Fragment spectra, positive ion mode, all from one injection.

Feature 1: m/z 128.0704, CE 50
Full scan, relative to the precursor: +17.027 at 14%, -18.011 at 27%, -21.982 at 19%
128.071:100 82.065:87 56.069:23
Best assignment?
Ion formula C6H10NO2+; adduct and structure open. This scan alone may not settle the call. Observed at 9.5 min.
Annotated peaks: 128.071: precursor; 82.065: C5H8N+ (CH2O2 lost)
Structure candidates, most likely first: 28% O=C(O)C1=NCCCC1 as [M+H]+; 6% Isoguvacine, O=C(O)C1=CCNCC1 as [M+H]+; 4% O=C(O)C1CCC(O)CN1 as [M+H-H2O]+; 4% 4-Methylene-proline, C=C1CNC(C(=O)O)C1 as [M+H]+; 58% none of these

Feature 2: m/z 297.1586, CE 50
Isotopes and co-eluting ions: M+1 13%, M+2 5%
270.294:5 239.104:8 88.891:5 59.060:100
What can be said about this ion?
Tentative composition C18H21N2O2+. This scan alone may not settle the call. Observed at 9.5 min.
Annotated peaks: 59.060: C2H7N2+

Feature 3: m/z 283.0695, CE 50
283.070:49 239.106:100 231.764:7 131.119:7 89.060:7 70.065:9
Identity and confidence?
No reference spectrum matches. Formula: undetermined. Low-mass fragments fit 89.060 C4H9O2+, 70.065 C4H8N+. The spectrum may be mixed. Observed at 9.5 min.

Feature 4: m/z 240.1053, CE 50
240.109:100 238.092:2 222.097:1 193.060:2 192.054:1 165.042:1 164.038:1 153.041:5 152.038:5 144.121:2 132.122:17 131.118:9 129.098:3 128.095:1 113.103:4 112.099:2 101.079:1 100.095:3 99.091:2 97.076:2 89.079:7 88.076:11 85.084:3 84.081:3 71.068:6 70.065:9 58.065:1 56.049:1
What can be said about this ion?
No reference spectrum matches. Formula: undetermined. Low-mass fragments fit 88.076 C4H10NO+, 84.081 C5H10N+, 70.065 C4H8N+, 58.065 C3H8N+, 56.049 C3H6N+. Often a marker: 84.081 (lysine or pipecolate immonium), 70.065 (proline immonium); isomers are possible. The spectrum may be mixed. Observed at 9.5 min.

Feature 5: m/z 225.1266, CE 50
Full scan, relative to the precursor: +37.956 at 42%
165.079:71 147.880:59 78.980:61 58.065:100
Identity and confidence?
Ion formula C8H21N2O3S+; adduct and structure open. This scan alone may not settle the call. Some main peaks are unassigned, so the spectrum may be mixed. Observed at 9.5 min.

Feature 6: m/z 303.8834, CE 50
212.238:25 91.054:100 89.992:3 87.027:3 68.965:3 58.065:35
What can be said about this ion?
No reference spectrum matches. Formula: undetermined. Low-mass fragments fit 91.054 C7H7+, 58.065 C3H8N+. Often a marker: 91.054 (benzyl or tropylium); isomers are possible. The spectrum may be mixed. Observed at 9.5 min.

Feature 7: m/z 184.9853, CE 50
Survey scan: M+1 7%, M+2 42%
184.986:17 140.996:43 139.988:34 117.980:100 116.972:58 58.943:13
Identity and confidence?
Likely inorganic or metal-containing ion. Observed at 9.5 min.

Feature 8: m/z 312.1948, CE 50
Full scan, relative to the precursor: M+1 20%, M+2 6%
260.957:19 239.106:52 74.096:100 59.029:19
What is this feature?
Tentative composition C20H26NO2+. This scan alone may not settle the call. Observed at 9.5 min.
Annotated peaks: 239.106: C16H15O2+ (C4H11N lost); 74.096: C4H12N+
Structure candidates for C20H25NO2 [M+H]+, most likely first: 12% 4-(diethylamino)-2,2-diphenylbutanoic acid, CCN(CC)CCC(C(=O)O)(c1ccccc1)c1ccccc1; 88% none of these

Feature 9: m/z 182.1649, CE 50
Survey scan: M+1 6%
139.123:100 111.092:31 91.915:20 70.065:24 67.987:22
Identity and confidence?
Ion C10H20N3+, likely [M+H]+ of C10H19N3; structure open. Observed at 9.5 min.
Annotated peaks: 139.123: C8H15N2+ (C2H5N lost); 111.092: C6H11N2+ (C4H9N lost); 70.065: C4H8N+

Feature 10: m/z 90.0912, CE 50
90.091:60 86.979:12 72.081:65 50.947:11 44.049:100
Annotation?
[M+H]+ of C4H11NO, probably Dimethylethanolamine, CN(C)CCO. The spectrum may be mixed. Observed at 9.5 min.
Annotated peaks: 90.091: precursor; 72.081: C4H10N+ (H2O lost); 44.049: C2H6N+ (C2H6O lost)
Structure candidates for C4H11NO [M+H]+, most likely first: 76% Dimethylethanolamine, CN(C)CCO; 3% 2-(ethylamino)ethanol, CCNCCO; 21% none of these

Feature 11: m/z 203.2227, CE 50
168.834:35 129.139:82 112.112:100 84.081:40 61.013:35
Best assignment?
Ion formula C10H27N4+; adduct and structure open. Some main peaks are unassigned, so the spectrum may be mixed. Observed at 9.5 min.

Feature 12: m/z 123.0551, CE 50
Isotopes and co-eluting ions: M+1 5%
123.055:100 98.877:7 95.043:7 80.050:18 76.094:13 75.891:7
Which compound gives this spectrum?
Ion C6H7N2O+, likely [M+H]+ of C6H6N2O; structure open. Observed at 9.5 min.

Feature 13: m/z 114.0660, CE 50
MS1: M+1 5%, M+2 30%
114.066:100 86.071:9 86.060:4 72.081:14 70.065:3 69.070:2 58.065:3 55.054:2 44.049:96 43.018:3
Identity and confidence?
[M+H]+ of C4H7N3O, probably Creatinine, CN1CC(=O)NC1=N. Observed at 9.5 min.
Annotated peaks: 114.066: precursor; 86.071: C3H8N3+ (CO lost); 44.049: C2H6N+ (C2H2N2O lost)
Structure candidates for C4H7N3O [M+H]+, most likely first: 87% Creatinine, CN1CC(=O)NC1=N; 13% none of these

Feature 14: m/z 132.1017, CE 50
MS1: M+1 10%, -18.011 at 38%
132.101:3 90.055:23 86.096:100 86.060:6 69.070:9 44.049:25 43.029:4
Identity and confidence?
Likely Leucine, CC(C)CC(N)C(=O)O or a close isomer (C6H13NO2, [M+H]+). Observed at 9.5 min.
Annotated peaks: 132.101: precursor; 90.055: C3H8NO2+ (C3H6 lost); 86.096: C5H12N+ (CH2O2 lost); 86.060: C4H8NO+ (C2H6O lost); 69.070: C5H9+ (CH5NO2 lost); 44.049: C2H6N+ (C4H8O2 lost)
Structure candidates for C6H13NO2 [M+H]+, most likely first: 81% Leucine, CC(C)CC(N)C(=O)O; 19% none of these

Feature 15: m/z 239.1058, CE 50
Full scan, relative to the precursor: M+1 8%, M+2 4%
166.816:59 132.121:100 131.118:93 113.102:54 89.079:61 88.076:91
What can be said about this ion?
Tentative composition C8H19N2O4S+. Some main peaks are unassigned, so the spectrum may be mixed. Observed at 9.5 min.

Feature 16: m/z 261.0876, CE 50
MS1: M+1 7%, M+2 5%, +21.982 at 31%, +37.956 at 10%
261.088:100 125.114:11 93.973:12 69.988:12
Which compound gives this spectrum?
Ion formula C8H18N2NaO4S+; adduct and structure open. This scan alone may not settle the call. Observed at 9.5 min.

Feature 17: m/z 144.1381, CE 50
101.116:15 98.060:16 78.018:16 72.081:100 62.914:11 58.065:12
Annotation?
Ion C8H18NO+, likely [M+H]+ of C8H17NO; structure open. The spectrum may be mixed. Observed at 9.5 min.
Annotated peaks: 72.081: C4H10N+ (C4H8O lost); 58.065: C3H8N+ (C5H10O lost)

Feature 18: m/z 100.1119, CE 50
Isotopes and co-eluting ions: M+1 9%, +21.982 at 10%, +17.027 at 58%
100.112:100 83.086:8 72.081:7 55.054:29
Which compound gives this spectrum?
Ion C6H14N+, likely [M+H]+ of C6H13N; structure open. Observed at 9.5 min.
Annotated peaks: 100.112: precursor; 83.086: C6H11+ (NH3 lost); 72.081: C4H10N+ (C2H4 lost); 55.054: C4H7+ (C2H7N lost)
Structure candidates for C6H13N [M+H]+, most likely first: 12% Cyclohexylamine, NC1CCCCC1; 4% 2,2,3,3-tetramethylaziridine, CC1(C)NC1(C)C; 84% none of these

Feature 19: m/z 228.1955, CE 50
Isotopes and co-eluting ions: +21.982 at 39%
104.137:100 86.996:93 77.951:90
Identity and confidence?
Ion formula C13H26NO2+; adduct and structure open. Some main peaks are unassigned, so the spectrum may be mixed. Observed at 9.5 min.

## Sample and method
Organism: Homo sapiens (uninfected)
Acquired on: Thermo Orbitrap Exploris 240
Sample metadata: health: uninfected; dose: 41 µM; material: red blood cells; time: 8 h; chromatography: HILIC; Atlantis Premier BEH Z-HILIC (100 x 2.1mm, 1.7um)
Study: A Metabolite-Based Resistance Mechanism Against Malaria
